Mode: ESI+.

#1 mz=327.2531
big peaks [over 20%]: 81.0706 [C6H9+]; 93.0705 [C7H9+]; 95.0861 [C7H11+]; 107.0860 [C8H11+]; 121.1015 [C9H13+]; 135.1170 [C10H15+]; 277.2163 [C18H29O2+]; 286.2742; 295.2265 [C18H31O3+]
mid-size peaks [5 to 20%]: 309.2423 [C19H33O3+]
Interpretation: Likely formula C19H34O4 ([M+H]+, ion C19H35O4+). Estimated probability 0.83. RT = 8.8 min

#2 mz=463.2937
big peaks [over 20%]: 153.0409 [C5H5N4O2+]
mid-size peaks [5 to 20%]: 81.0706 [C6H9+]; 95.0861 [C7H11+]; 149.0964 [C10H13O+]; 279.2321 [C18H31O2+]; 420.2209; 431.2660 [C23H35N4O4+]
small peaks [up to 5%]: 121.1015 [C9H13+]; 139.1121 [C9H15O+]; 154.0250 [C5H4N3O3+]
Interpretation: Ion formula probably C24H39N4O5+. Estimated probability 0.51. RT = 8.8 min

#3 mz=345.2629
big peaks [over 20%]: 121.1015 [C9H13+]; 135.1171 [C10H15+]; 277.2163 [C18H29O2+]; 309.2425 [C19H33O3+]
mid-size peaks [5 to 20%]: 81.0705 [C6H9+]; 93.0704 [C7H9+]; 95.0861 [C7H11+]; 107.0860 [C8H11+]; 149.1328 [C11H17+]; 259.2058 [C18H27O+]
Interpretation: Tentatively the lipid FA 18:1;O3 methyl ester (C19H36O5, [M+H]+). Estimated probability 0.52. RT = 8.8 min

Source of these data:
Organism: Mus musculus
Instrument: Q Exactive
Study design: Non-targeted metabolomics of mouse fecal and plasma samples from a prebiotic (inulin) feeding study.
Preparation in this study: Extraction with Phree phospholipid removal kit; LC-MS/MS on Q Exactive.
Extract: Phree phospholipid removal kit
Treatment: inulin prebiotic
Material: feces
Project: Plasma and Fecal Samples
Accession: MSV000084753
